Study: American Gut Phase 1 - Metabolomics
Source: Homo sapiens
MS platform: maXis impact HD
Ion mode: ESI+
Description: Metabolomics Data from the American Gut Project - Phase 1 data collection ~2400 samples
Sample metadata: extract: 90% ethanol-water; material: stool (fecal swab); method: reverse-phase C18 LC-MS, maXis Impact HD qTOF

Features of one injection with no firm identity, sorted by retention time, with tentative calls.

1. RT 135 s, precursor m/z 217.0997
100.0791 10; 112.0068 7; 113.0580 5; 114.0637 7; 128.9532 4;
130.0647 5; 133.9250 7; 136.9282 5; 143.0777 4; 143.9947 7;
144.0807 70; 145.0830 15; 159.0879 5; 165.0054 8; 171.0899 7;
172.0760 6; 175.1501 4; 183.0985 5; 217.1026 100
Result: Unknown.

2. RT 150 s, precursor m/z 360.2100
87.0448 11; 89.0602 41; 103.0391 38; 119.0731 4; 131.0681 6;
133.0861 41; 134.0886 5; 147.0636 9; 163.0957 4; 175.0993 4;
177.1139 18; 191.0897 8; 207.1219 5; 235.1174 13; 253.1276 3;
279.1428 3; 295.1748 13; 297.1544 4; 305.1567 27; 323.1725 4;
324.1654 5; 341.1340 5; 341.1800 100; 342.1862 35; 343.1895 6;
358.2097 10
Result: Fragments with one fitting formula: 103.0391 C4H7O3+, 89.0602 C4H9O2+, 87.0448 C4H7O2+.

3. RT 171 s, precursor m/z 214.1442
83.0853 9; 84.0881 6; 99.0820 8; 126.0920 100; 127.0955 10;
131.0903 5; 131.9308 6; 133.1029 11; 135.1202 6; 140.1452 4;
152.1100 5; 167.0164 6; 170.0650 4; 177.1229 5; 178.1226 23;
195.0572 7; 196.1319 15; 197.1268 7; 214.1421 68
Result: Ion formula C11H20NO3+; adduct and structure open. This scan alone may not settle the call.
Peak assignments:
  214.1421 C11H20NO3+ (precursor)
  196.1319 C11H18NO2+ (loss of H2O)
  178.1226 C11H16NO+ (loss of 2 H2O)
  126.0920 C7H12NO+ (loss of C4H8O2)
  83.0853 C6H11+

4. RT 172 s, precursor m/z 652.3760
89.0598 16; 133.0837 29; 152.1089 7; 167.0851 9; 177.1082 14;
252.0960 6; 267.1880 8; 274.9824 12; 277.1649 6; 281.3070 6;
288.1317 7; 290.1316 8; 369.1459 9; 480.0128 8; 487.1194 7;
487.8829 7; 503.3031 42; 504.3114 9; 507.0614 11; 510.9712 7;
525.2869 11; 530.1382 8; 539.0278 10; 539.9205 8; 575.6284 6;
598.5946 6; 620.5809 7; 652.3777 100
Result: Fragments with one fitting formula: 89.0598 C4H9O2+.

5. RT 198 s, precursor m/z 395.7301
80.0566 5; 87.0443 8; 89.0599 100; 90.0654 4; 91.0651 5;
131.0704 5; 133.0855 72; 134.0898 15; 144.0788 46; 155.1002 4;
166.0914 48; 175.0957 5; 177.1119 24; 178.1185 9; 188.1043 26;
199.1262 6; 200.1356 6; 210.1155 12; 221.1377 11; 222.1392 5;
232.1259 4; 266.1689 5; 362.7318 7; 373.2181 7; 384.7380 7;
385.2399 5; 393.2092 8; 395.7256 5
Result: Fragments with one fitting formula: 131.0704 C6H11O3+, 89.0599 C4H9O2+, 87.0443 C4H7O2+.

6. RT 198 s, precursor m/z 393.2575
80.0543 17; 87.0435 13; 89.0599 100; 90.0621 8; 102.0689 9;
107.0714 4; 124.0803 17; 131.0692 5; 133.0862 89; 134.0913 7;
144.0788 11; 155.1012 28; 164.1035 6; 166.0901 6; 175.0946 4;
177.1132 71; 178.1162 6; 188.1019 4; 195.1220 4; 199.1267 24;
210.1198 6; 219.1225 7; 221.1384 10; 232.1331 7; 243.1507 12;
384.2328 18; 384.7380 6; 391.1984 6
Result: Fragments with one fitting formula: 89.0599 C4H9O2+, 87.0435 C4H7O2+.

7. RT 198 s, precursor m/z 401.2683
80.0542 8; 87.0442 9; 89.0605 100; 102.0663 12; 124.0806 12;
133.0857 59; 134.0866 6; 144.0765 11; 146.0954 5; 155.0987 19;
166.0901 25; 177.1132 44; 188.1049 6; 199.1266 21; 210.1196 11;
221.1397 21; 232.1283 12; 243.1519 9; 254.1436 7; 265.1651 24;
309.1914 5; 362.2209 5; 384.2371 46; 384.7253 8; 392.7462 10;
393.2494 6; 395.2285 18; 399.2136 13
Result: Fragments with one fitting formula: 146.0954 C10H12N+, 89.0605 C4H9O2+, 87.0442 C4H7O2+.

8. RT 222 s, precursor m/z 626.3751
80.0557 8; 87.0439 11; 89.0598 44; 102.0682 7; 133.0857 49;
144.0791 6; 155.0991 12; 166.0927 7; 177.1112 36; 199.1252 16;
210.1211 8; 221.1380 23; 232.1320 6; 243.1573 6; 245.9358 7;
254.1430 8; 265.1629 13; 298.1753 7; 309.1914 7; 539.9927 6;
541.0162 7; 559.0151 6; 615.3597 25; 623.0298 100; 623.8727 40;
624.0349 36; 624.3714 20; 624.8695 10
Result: Fragments with one fitting formula: 89.0598 C4H9O2+, 87.0439 C4H7O2+.

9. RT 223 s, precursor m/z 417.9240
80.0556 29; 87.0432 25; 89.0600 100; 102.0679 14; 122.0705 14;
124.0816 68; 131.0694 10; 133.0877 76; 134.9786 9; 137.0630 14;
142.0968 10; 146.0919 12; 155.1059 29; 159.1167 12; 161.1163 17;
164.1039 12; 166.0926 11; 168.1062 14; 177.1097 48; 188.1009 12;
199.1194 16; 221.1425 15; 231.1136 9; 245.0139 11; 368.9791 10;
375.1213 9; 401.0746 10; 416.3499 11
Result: Fragments with one fitting formula: 159.1167 C12H15+, 146.0919 C5H12N3O2+, 142.0968 C6H12N3O+, 122.0705 C6H8N3+, 89.0600 C4H9O2+, 87.0432 C4H7O2+.

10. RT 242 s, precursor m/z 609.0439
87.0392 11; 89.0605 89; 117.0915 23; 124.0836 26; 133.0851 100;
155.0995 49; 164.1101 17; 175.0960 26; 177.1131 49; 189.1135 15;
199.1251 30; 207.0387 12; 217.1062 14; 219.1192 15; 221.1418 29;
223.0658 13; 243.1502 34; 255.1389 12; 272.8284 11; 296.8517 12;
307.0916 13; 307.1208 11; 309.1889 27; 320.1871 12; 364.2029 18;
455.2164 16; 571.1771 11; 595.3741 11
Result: Fragments with one fitting formula: 117.0915 C6H13O2+, 89.0605 C4H9O2+.

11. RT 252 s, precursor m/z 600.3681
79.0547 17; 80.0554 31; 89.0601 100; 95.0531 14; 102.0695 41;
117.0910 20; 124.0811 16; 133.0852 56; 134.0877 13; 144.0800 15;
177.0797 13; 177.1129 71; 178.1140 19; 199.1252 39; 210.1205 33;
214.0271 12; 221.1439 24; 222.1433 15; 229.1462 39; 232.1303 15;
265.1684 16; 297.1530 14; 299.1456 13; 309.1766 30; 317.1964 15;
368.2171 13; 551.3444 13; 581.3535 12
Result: Fragments with one fitting formula: 144.0800 C10H10N+, 117.0910 C6H13O2+, 89.0601 C4H9O2+, 79.0547 C6H7+.

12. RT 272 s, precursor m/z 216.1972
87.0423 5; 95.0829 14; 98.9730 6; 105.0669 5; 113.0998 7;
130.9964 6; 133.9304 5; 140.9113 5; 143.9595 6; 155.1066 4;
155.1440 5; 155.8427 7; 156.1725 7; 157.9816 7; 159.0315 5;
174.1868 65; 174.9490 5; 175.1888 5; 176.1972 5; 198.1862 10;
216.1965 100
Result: Ion formula C12H26NO2+; adduct and structure open. This scan alone may not settle the call.

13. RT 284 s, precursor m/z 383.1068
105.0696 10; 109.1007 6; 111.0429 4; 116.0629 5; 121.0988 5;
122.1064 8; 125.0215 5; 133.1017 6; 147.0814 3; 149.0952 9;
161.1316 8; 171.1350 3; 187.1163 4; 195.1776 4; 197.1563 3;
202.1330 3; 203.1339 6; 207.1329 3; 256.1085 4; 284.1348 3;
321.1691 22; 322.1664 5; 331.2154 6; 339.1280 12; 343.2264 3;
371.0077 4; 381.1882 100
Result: Fragments with one fitting formula: 161.1316 C12H17+, 109.1007 C8H13+, 105.0696 C8H9+.

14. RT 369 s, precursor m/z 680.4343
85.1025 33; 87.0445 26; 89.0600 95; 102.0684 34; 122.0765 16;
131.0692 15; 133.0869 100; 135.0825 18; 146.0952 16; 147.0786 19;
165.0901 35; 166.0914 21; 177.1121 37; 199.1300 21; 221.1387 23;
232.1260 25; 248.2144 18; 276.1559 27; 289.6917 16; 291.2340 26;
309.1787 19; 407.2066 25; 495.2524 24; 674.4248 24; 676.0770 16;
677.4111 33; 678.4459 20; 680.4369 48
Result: Fragments with one fitting formula: 89.0600 C4H9O2+, 87.0445 C4H7O2+.

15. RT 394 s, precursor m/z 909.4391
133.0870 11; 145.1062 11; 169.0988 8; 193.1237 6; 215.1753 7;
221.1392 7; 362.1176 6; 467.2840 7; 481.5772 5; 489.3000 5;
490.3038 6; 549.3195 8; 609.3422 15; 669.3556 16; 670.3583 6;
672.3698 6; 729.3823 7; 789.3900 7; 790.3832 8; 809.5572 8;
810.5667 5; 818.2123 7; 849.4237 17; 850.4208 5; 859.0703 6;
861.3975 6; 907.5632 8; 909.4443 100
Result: Ion formula probably C44H70NaO18+. This scan alone may not settle the call.
Peak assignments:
  909.4443 C44H70NaO18+ (precursor)
  849.4237 C42H66NaO16+ (loss of C2H4O2)
  729.3823 C38H58NaO12+
  549.3195 C32H46NaO6+
  467.2840 C22H43O10+
  221.1392 C10H21O5+

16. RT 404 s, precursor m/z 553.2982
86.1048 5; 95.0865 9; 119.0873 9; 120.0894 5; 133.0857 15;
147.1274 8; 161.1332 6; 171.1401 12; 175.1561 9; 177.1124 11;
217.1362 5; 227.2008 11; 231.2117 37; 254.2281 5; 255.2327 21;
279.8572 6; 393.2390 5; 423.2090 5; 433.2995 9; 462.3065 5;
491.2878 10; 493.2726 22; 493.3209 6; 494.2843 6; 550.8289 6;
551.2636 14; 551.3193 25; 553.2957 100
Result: Fragments with one fitting formula: 161.1332 C12H17+.

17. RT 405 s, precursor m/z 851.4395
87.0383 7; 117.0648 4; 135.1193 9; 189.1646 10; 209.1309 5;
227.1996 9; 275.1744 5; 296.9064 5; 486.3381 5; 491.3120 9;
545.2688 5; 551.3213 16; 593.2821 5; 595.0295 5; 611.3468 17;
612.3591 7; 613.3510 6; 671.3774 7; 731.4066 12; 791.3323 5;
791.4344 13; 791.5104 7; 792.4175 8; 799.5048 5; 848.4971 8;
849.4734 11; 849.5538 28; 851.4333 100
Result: Ion formula probably C42H68NaO16+. This scan alone may not settle the call.

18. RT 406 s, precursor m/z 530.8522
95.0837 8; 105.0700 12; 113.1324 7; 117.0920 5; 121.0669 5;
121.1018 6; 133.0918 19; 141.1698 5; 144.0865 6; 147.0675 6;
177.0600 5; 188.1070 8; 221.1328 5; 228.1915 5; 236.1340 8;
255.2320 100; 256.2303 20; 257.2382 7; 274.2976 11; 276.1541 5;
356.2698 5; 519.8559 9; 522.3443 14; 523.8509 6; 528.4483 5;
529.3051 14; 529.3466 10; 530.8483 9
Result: Fragments with one fitting formula: 121.1018 C9H13+, 113.1324 C8H17+, 105.0700 C8H9+.

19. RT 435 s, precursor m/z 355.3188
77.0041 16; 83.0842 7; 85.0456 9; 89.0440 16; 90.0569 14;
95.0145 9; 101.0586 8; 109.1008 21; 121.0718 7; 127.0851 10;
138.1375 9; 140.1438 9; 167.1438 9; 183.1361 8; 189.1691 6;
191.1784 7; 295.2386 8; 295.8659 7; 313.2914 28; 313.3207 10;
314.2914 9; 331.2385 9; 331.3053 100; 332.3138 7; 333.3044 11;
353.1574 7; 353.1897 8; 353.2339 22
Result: Fragments with one fitting formula: 140.1438 C9H18N+, 109.1008 C8H13+.
